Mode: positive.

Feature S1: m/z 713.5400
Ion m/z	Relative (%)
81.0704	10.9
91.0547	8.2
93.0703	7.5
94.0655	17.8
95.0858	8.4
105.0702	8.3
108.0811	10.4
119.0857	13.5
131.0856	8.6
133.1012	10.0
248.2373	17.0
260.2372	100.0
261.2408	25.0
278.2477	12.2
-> A weak lead: HexCer 34:3;O3, C40H73NO9, [M+H]+. What was isolated is the M+1 isotope of that ion. Confidence 0.65. Observed at 8.6 min.

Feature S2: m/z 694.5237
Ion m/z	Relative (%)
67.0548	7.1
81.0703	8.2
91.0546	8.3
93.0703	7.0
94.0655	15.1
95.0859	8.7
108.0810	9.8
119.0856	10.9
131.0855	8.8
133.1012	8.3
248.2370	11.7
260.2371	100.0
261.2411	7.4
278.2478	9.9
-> Small ions: 131.0855 C10H11+, 119.0856 C9H11+, 108.0810 C7H10N+, 95.0859 C7H11+, 94.0655 C6H8N+, 93.0703 C7H9+, 91.0546 C7H7+, 81.0703 C6H9+, 67.0548 C5H7+. Observed at 8.6 min.

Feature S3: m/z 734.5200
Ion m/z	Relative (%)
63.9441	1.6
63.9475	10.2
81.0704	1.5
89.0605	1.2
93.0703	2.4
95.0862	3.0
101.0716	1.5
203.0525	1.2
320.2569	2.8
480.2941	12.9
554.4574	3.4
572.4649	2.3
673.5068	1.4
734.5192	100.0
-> Small ions: 101.0716 C4H9N2O+, 95.0862 C7H11+, 93.0703 C7H9+, 89.0605 C4H9O2+, 81.0704 C6H9+. Observed at 8.6 min.

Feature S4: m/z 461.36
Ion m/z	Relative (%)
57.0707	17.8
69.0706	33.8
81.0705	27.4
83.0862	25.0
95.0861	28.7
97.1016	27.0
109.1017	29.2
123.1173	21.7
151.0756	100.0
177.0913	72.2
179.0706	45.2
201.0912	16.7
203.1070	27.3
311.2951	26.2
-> Small ions: 123.1173 C9H15+, 109.1017 C8H13+, 97.1016 C7H13+, 95.0861 C7H11+, 83.0862 C6H11+, 81.0705 C6H9+, 69.0706 C5H9+. Observed at 8.6 min.

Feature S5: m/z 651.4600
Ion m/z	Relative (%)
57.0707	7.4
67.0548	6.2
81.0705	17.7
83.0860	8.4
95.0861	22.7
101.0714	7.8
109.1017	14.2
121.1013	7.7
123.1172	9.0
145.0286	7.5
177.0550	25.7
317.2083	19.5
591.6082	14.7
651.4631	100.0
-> Small ions: 123.1172 C9H15+, 109.1017 C8H13+, 101.0714 C4H9N2O+, 95.0861 C7H11+, 83.0860 C6H11+, 81.0705 C6H9+, 67.0548 C5H7+. Observed at 8.6 min.

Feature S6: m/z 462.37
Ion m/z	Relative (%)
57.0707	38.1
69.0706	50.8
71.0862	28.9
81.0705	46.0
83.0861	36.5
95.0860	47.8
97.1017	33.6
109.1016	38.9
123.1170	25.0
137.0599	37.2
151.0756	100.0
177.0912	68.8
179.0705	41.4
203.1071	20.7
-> Small ions: 123.1170 C9H15+, 109.1016 C8H13+, 97.1017 C7H13+, 95.0860 C7H11+, 83.0861 C6H11+, 81.0705 C6H9+, 71.0862 C5H11+, 69.0706 C5H9+. Observed at 8.6 min.

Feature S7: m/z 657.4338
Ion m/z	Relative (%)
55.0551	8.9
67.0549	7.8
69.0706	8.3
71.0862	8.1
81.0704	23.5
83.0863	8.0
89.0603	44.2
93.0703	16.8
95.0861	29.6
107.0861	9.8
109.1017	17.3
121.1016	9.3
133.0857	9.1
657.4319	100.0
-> Small ions: 109.1017 C8H13+, 107.0861 C8H11+, 95.0861 C7H11+, 93.0703 C7H9+, 89.0603 C4H9O2+, 83.0863 C6H11+, 81.0704 C6H9+, 71.0862 C5H11+, 69.0706 C5H9+, 67.0549 C5H7+. Often a marker: 89.0603 (polyethylene glycol unit); isomers are possible. Observed at 8.6 min.

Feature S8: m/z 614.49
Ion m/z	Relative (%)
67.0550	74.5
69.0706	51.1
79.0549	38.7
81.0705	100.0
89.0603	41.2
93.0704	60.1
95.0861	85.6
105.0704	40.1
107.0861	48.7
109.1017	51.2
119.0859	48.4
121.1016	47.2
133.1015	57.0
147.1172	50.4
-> Small ions: 147.1172 C11H15+, 119.0859 C9H11+, 109.1017 C8H13+, 107.0861 C8H11+, 105.0704 C8H9+, 95.0861 C7H11+, 93.0704 C7H9+, 89.0603 C4H9O2+, 81.0705 C6H9+, 79.0549 C6H7+, 69.0706 C5H9+. Often a marker: 89.0603 (polyethylene glycol unit); isomers are possible. Observed at 8.6 min.

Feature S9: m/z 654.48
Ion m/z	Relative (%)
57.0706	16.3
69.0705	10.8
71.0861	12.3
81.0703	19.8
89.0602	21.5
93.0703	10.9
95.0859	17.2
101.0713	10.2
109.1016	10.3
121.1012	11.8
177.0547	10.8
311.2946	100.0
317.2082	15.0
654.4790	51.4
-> Small ions: 109.1016 C8H13+, 101.0713 C4H9N2O+, 95.0859 C7H11+, 93.0703 C7H9+, 89.0602 C4H9O2+, 81.0703 C6H9+, 71.0861 C5H11+, 69.0705 C5H9+, 57.0706 C4H9+. Often a marker: 89.0602 (polyethylene glycol unit); isomers are possible. Observed at 8.6 min.

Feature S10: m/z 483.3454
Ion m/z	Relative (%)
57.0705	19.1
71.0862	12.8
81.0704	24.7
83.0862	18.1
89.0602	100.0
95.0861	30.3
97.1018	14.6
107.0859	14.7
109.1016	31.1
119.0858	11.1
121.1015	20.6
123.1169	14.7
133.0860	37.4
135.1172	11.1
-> Small ions: 123.1169 C9H15+, 119.0858 C9H11+, 109.1016 C8H13+, 107.0859 C8H11+, 97.1018 C7H13+, 95.0861 C7H11+, 89.0602 C4H9O2+, 83.0862 C6H11+, 81.0704 C6H9+, 71.0862 C5H11+, 57.0705 C4H9+. Often a marker: 89.0602 (polyethylene glycol unit); isomers are possible. Observed at 8.6 min.

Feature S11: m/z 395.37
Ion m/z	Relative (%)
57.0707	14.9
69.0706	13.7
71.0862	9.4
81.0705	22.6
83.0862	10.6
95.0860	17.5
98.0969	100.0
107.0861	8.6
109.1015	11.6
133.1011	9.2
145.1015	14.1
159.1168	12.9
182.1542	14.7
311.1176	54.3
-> Small ions: 159.1168 C12H15+, 145.1015 C11H13+, 109.1015 C8H13+, 107.0861 C8H11+, 98.0969 C6H12N+, 95.0860 C7H11+, 83.0862 C6H11+, 81.0705 C6H9+, 71.0862 C5H11+, 69.0706 C5H9+. Observed at 8.6 min.

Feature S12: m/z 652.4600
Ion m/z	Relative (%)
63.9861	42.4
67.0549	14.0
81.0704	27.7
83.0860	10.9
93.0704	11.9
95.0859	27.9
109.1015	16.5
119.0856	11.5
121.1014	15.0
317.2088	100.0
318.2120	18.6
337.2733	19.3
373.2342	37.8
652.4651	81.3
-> Ion formula probably C39H64NaO6+. What was isolated is the M+1 isotope of that ion. Confidence 0.52. Observed at 8.6 min.

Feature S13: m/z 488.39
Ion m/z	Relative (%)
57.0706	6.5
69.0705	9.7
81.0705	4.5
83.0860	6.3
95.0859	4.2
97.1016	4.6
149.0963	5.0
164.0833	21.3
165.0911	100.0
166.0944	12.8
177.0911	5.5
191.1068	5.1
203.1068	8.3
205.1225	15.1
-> Small ions: 83.0860 C6H11+, 69.0705 C5H9+, 57.0706 C4H9+. Observed at 8.7 min.

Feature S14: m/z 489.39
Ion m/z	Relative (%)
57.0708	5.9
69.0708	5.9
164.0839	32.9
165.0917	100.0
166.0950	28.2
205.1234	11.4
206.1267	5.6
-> Small ions: 165.0917 C10H13O2+. Observed at 8.7 min.

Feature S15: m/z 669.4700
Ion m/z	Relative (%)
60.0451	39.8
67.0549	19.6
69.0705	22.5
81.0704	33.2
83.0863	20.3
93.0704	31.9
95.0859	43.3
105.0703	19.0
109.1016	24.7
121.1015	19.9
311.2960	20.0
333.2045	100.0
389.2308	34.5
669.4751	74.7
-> Small ions: 109.1016 C8H13+, 105.0703 C8H9+, 95.0859 C7H11+, 93.0704 C7H9+, 83.0863 C6H11+, 81.0704 C6H9+, 69.0705 C5H9+, 67.0549 C5H7+, 60.0451 C2H6NO+. Observed at 8.7 min.

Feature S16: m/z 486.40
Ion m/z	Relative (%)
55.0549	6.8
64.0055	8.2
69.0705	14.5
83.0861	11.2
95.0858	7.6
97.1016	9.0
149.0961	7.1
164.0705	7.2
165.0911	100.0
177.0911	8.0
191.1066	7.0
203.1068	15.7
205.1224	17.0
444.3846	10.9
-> Small ions: 149.0961 C10H13O+, 97.1016 C7H13+, 95.0858 C7H11+, 83.0861 C6H11+, 69.0705 C5H9+, 55.0549 C4H7+. Observed at 8.7 min.

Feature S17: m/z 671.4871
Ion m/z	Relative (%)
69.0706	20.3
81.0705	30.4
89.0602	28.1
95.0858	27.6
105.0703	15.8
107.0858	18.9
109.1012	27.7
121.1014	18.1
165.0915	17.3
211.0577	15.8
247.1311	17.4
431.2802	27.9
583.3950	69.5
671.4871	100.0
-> Small ions: 165.0915 C10H13O2+, 109.1012 C8H13+, 107.0858 C8H11+, 105.0703 C8H9+, 95.0858 C7H11+, 89.0602 C4H9O2+, 81.0705 C6H9+, 69.0706 C5H9+. Often a marker: 89.0602 (polyethylene glycol unit); isomers are possible. Observed at 8.7 min.

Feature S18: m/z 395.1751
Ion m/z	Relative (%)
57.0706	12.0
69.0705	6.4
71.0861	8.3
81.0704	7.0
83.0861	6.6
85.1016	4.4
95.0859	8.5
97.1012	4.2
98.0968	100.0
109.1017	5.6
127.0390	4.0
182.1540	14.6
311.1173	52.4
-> Small ions: 109.1017 C8H13+, 98.0968 C6H12N+, 95.0859 C7H11+, 83.0861 C6H11+, 81.0704 C6H9+, 71.0861 C5H11+, 69.0705 C5H9+, 57.0706 C4H9+. Observed at 8.7 min.

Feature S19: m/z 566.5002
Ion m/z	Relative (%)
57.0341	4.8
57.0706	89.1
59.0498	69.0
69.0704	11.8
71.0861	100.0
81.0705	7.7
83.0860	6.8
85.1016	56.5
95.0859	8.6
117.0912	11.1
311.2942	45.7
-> Small ions: 117.0912 C6H13O2+, 95.0859 C7H11+, 85.1016 C6H13+, 83.0860 C6H11+, 81.0705 C6H9+, 71.0861 C5H11+, 69.0704 C5H9+, 59.0498 C3H7O+, 57.0706 C4H9+. Observed at 8.7 min.

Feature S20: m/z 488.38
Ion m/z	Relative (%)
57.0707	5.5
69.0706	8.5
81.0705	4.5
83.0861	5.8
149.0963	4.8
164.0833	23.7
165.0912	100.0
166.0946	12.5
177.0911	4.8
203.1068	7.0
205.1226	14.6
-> Small ions: 83.0861 C6H11+, 69.0706 C5H9+. Observed at 8.7 min.

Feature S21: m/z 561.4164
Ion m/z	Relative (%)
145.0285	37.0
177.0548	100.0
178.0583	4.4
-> No confident match or formula. Observed at 8.7 min.

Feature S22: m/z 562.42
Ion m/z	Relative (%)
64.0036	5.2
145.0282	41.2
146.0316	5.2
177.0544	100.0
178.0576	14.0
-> Ion formula probably C34H57O6+. What was isolated is the M+1 isotope of that ion. Confidence 0.71. Observed at 8.7 min.

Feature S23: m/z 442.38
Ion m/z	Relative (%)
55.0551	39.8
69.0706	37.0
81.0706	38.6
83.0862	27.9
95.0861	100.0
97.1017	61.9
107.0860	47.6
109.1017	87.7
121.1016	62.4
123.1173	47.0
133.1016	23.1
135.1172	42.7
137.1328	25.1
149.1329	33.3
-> Small ions: 149.1329 C11H17+, 137.1328 C10H17+, 123.1173 C9H15+, 109.1017 C8H13+, 107.0860 C8H11+, 97.1017 C7H13+, 95.0861 C7H11+, 83.0862 C6H11+, 81.0706 C6H9+, 69.0706 C5H9+. Observed at 8.7 min.

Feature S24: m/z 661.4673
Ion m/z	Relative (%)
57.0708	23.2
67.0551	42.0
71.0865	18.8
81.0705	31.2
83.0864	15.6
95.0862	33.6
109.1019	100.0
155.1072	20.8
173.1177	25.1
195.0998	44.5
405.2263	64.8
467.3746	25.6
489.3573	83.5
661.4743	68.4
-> Small ions: 173.1177 C9H17O3+, 155.1072 C9H15O2+, 109.1019 C8H13+, 95.0862 C7H11+, 81.0705 C6H9+. Observed at 8.7 min.

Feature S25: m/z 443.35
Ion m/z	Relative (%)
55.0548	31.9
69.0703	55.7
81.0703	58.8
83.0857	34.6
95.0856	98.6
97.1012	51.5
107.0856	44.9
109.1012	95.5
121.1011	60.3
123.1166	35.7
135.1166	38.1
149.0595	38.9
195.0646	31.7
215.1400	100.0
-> Small ions: 123.1166 C9H15+, 109.1012 C8H13+, 107.0856 C8H11+, 97.1012 C7H13+, 95.0856 C7H11+, 83.0857 C6H11+, 81.0703 C6H9+, 69.0703 C5H9+, 55.0548 C4H7+. Observed at 8.8 min.

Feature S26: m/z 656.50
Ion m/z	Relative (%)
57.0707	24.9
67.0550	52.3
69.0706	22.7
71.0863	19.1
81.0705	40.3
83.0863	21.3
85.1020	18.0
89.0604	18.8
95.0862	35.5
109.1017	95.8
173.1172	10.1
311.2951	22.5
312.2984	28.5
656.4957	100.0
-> Small ions: 109.1017 C8H13+, 95.0862 C7H11+, 89.0604 C4H9O2+, 85.1020 C6H13+, 81.0705 C6H9+, 69.0706 C5H9+. Often a marker: 89.0604 (polyethylene glycol unit); isomers are possible. Observed at 8.8 min.

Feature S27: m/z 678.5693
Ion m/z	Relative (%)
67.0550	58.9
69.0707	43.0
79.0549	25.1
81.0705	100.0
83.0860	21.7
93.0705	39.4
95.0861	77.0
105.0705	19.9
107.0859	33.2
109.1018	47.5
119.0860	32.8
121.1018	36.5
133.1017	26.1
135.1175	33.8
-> Small ions: 119.0860 C9H11+, 109.1018 C8H13+, 107.0859 C8H11+, 105.0705 C8H9+, 95.0861 C7H11+, 93.0705 C7H9+, 83.0860 C6H11+, 81.0705 C6H9+, 79.0549 C6H7+. Observed at 8.8 min.

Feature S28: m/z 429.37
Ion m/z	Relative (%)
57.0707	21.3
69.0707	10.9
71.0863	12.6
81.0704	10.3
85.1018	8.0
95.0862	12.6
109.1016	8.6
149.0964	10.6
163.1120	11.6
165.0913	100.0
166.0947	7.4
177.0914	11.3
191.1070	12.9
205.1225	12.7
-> Small ions: 163.1120 C11H15O+, 149.0964 C10H13O+, 109.1016 C8H13+, 95.0862 C7H11+, 85.1018 C6H13+, 81.0704 C6H9+, 71.0863 C5H11+. Observed at 8.8 min.

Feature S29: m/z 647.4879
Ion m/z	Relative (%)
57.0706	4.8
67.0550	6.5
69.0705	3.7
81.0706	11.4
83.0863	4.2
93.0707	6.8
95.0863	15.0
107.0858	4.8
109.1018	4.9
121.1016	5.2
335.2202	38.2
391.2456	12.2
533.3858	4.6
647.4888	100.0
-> Small ions: 109.1018 C8H13+, 107.0858 C8H11+, 95.0863 C7H11+, 83.0863 C6H11+, 81.0706 C6H9+, 69.0705 C5H9+, 57.0706 C4H9+. Observed at 8.8 min.

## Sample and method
Organism: Euphorbiaceae
MS platform: Q-Exactive Plus
Preparation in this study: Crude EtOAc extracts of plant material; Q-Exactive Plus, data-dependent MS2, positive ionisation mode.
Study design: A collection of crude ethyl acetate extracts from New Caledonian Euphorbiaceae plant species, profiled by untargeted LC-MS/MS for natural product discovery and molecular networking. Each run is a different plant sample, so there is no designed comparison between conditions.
Sample metadata: extract: ethyl acetate; setting: New Caledonia; material: plant crude extract; method: Q-Exactive Plus, ddMS2, positive mode
Project: New Caledonian Euphorbiaceae part1
Keywords: euphorbiaceae, new-caledonia
